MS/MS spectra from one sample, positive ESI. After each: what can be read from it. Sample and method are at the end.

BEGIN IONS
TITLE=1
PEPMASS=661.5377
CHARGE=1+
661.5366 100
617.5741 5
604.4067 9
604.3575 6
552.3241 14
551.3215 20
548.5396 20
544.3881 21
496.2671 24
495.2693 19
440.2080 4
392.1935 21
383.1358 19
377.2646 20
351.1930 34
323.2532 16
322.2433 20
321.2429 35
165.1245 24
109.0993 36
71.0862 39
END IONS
Tentative composition C39H74NaO6+. A better scan would help confirm this. Elutes at 12.4 min.

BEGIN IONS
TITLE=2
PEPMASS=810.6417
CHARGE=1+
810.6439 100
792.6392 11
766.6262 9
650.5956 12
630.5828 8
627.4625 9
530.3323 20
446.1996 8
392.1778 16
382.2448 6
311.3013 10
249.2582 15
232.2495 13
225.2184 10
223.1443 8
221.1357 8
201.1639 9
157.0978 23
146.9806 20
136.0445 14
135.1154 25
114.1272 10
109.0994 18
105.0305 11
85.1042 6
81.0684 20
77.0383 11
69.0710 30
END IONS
Fragments with one fitting formula: 114.1272 C7H16N+, 77.0383 C6H5+. Formula: undetermined. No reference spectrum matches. Elutes at 12.5 min.

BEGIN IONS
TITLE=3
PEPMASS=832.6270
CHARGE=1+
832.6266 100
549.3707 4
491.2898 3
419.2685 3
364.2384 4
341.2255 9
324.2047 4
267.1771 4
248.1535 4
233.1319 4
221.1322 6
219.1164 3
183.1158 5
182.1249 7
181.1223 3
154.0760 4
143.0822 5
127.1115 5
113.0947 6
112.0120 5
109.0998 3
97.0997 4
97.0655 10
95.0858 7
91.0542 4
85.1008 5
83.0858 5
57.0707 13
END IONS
Fragments with one fitting formula: 97.0655 C6H9O+, 95.0858 C7H11+, 91.0542 C7H7+, 85.1008 C6H13+, 83.0858 C6H11+, 57.0707 C4H9+. Often a marker: 91.0542 (benzyl or tropylium); isomers are possible. Formula: undetermined. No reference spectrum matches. Elutes at 12.5 min.

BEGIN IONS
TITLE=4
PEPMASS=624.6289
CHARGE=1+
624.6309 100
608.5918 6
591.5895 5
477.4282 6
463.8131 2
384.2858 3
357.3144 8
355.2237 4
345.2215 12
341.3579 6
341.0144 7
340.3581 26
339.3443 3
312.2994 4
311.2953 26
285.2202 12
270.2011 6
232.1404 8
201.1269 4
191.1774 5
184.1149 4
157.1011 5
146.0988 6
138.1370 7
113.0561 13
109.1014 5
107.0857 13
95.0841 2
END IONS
Tentative composition C40H82NO3+. Elutes at 12.5 min.

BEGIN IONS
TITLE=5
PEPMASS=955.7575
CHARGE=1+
955.7543 47 C57H104NaO9+ (precursor)
659.5131 14
658.5089 62
657.5056 100
618.3190 6
540.1989 5
322.2432 14
321.2401 31 C18H34NaO3+
311.1556 7
257.1179 9 C16H17O3+
246.2294 6
245.2258 7 C18H29+
192.1445 7
185.0920 7
162.1333 6
161.1335 6
147.0791 7
133.0989 6
119.0848 6 C9H11+
111.1122 9
109.0989 6
107.0839 9
105.0684 9
97.1006 23 C7H13+
95.0858 22 C7H11+
81.0689 13 C6H9+
69.0704 9 C5H9+
55.0545 6 C4H7+
END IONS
Tentative composition C57H104NaO9+. Elutes at 12.5 min.

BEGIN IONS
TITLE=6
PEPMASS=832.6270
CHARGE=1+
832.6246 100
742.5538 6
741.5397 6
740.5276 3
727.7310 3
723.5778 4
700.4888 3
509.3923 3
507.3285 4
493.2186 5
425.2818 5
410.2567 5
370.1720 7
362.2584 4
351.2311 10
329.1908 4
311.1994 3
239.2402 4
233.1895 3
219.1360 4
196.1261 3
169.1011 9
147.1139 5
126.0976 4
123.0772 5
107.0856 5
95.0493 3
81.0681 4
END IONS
Fragments with one fitting formula: 169.1011 C13H13+, 107.0856 C8H11+, 95.0493 C6H7O+. Formula: undetermined. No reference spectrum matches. Elutes at 12.5 min.

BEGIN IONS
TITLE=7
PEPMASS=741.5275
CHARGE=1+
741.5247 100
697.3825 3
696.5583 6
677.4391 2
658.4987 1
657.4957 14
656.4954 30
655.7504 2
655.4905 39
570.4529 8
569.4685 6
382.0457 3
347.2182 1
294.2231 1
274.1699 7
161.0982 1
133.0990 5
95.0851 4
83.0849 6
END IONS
Fragments with one fitting formula: 95.0851 C7H11+, 83.0849 C6H11+. Formula: undetermined. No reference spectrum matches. Elutes at 12.5 min.

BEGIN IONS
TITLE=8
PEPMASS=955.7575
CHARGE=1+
955.7570 100 C57H104NaO9+ (precursor)
939.5447 1
820.6074 1
753.4836 1
677.2311 1
666.4395 1
659.5060 2
658.5087 10
657.5038 21 C39H70NaO6+
645.2125 2
603.1937 1
582.4096 1
581.3739 1
541.1846 2
487.1934 1
443.2836 1
322.2427 1
321.2419 3 C20H33O3+
245.2276 1 C18H29+
211.1426 1
207.1388 2 C13H19O2+
137.0600 1 C8H9O2+
135.1151 2
113.0955 1 C7H13O+
107.0448 2
105.0673 1
97.0998 2
83.0829 1
END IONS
Tentative composition C57H104NaO9+. Elutes at 12.5 min.

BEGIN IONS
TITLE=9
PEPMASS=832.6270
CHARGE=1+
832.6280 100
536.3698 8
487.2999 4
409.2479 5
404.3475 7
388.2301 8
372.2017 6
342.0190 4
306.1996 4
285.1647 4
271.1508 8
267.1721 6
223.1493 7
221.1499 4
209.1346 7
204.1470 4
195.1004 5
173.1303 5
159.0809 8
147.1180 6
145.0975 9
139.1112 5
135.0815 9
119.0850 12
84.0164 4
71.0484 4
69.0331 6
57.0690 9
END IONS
Fragments with one fitting formula: 119.0850 C9H11+, 57.0690 C4H9+. Formula: undetermined. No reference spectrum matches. Elutes at 12.5 min.

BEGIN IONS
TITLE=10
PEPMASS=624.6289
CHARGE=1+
624.6304 14 C40H82NO3+ (precursor)
457.2782 4
420.3303 3
359.3721 3
341.3616 13
340.3564 100 C22H46NO+
315.3437 3
312.2982 23
311.2940 71 C20H39O2+
283.2648 4
237.2404 9
208.1181 3
201.1615 8
185.1337 6
147.1160 4 C11H15+
131.0829 2
118.0487 6
102.0902 10
98.0952 2
88.0747 19
83.0842 10
80.0572 5
77.0365 7
60.0439 4
57.0696 3
53.0389 8 C4H5+
END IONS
Ion formula C40H82NO3+; adduct and structure open. A better scan would help confirm this. Estimated probability 0.96. Elutes at 12.5 min.

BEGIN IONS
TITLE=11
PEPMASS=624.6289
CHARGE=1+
358.3719 33
356.3492 11
341.3588 12
340.3557 28 C22H46NO+
312.2969 19
311.2936 55 C20H39O2+
197.1328 5
147.1148 7
119.0880 6
97.1000 47
95.0856 36 C7H11+
88.0756 59
88.0369 9
83.0120 29 C4H3O2+
73.0277 48 C3H5O2+
71.0858 56 C5H11+
70.0646 16
69.0331 27 C4H5O+
67.0551 23 C5H7+
61.0253 21
58.0728 42
57.0697 100 C4H9+
55.0548 31 C4H7+
53.0374 23
END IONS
Tentative composition C40H82NO3+. Estimated probability 0.88. Elutes at 12.5 min.

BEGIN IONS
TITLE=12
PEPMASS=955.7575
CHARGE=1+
955.7557 22 C57H104NaO9+ (precursor)
810.6436 4
659.5097 16
658.5092 54
657.5049 100
541.1938 4
361.2690 3
338.2792 7
337.2714 9 C19H38NaO3+
322.2450 6
321.2404 35 C18H34NaO3+
189.1648 4
167.1405 4 C9H20NaO+
163.1478 5 C12H19+
161.1311 11
148.1177 4
123.1161 8 C9H15+
109.1003 6 C8H13+
105.0706 7 C8H9+
97.0996 7
95.0859 20 C7H11+
83.0847 5 C6H11+
82.0724 4
81.0700 14 C6H9+
79.0533 5 C6H7+
69.0700 16 C5H9+
67.0532 7 C5H7+
57.0692 5 C4H9+
END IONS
Tentative composition C57H104NaO9+. Elutes at 12.5 min.

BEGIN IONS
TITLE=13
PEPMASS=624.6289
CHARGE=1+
624.6320 10 C40H82NO3+ (precursor)
583.4805 3
359.3669 4
358.3724 3
342.3597 4
341.3648 12
340.3571 100 C22H46NO+
315.3382 7
312.2927 5
311.7873 4
311.2954 54 C20H39O2+
168.1471 4
165.1256 6
160.1170 5
119.0825 3
111.0780 4
96.0888 2
88.0743 10
72.0800 6
69.0702 2
58.0753 3
57.0684 7
END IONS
Ion formula C40H82NO3+; adduct and structure open. A better scan would help confirm this. Estimated probability 0.96. Elutes at 12.5 min.

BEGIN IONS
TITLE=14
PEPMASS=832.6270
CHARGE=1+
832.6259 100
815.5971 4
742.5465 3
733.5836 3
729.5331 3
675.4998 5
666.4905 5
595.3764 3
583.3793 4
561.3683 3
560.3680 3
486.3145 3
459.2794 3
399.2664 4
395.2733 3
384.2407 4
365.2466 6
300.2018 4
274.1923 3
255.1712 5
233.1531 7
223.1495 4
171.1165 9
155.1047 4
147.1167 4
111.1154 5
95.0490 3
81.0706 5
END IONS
Precursor loses NH3 to 815.5971. Fragments with one fitting formula: 171.1165 C13H15+, 147.1167 C11H15+, 81.0706 C6H9+. Formula: undetermined. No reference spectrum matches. Elutes at 12.5 min.

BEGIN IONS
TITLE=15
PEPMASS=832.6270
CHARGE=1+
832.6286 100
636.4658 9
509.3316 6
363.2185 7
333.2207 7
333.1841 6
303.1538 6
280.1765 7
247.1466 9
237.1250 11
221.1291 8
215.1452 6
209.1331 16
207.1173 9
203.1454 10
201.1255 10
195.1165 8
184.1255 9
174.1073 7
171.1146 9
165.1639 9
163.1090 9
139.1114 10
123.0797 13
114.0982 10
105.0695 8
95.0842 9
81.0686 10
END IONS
Fragments with one fitting formula: 165.1639 C12H21+, 105.0695 C8H9+. Formula: undetermined. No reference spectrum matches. Elutes at 12.5 min.

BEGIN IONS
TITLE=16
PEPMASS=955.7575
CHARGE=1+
955.7581 100 C57H104NaO9+ (precursor)
927.5781 1
916.3329 1
912.6002 1
843.5451 1
767.5502 1
677.2339 2
669.4134 1
659.5024 1
658.5104 9 C39H71NaO6+•
657.6348 1
657.5065 16
647.2144 1
644.2041 1
639.4548 1
616.2070 2
517.1862 1
437.1364 1
321.2394 6 C18H34NaO3+
263.2366 2 C18H31O+
245.2276 1 C18H29+
179.1405 2 C10H20NaO+
177.0880 1 C9H14NaO2+
157.1228 2 C9H17O2+
111.0824 1
67.0527 3
64.9770 1
59.0483 1 C3H7O+
END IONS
Tentative composition C57H104NaO9+. Elutes at 12.5 min.

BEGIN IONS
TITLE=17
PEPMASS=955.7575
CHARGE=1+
955.7574 40 C57H104NaO9+ (precursor)
659.5117 8
658.5065 52
657.5055 100
543.4064 4
529.2141 6
361.2712 5 C21H38NaO3+
337.2736 6 C21H37O3+
322.2433 17
321.2393 30 C18H34NaO3+
263.2381 4 C18H31O+
181.1562 4 C10H22NaO+
147.1178 6
136.1179 4
128.1127 4
121.1005 4
120.0788 5
97.1006 11 C7H13+
95.0843 7
91.0560 5
83.0860 18 C6H11+
81.0698 12 C6H9+
71.0841 8
69.0697 10 C5H9+
59.0492 6 C3H7O+
57.0698 12 C4H9+
57.0349 6
55.0546 6 C4H7+
END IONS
Tentative composition C57H104NaO9+. Elutes at 12.6 min.

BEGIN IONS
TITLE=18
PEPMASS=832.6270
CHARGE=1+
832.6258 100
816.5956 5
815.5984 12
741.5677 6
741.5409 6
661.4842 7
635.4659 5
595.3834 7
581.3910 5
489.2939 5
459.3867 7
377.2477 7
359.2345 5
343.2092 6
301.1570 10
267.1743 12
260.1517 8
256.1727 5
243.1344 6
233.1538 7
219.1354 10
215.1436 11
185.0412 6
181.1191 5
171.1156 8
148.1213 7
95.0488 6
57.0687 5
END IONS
Precursor loses NH3 to 815.5984. Formula: undetermined. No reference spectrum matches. Elutes at 12.6 min.

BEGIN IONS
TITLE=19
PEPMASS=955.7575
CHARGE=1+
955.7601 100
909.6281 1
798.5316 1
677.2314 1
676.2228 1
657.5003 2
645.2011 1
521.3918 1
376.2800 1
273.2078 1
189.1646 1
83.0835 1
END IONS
Tentative composition C57H104NaO9+. Elutes at 12.6 min.

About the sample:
Source: Tunicata
Instrument: 6545 Q-TOF LC/MS
Preparation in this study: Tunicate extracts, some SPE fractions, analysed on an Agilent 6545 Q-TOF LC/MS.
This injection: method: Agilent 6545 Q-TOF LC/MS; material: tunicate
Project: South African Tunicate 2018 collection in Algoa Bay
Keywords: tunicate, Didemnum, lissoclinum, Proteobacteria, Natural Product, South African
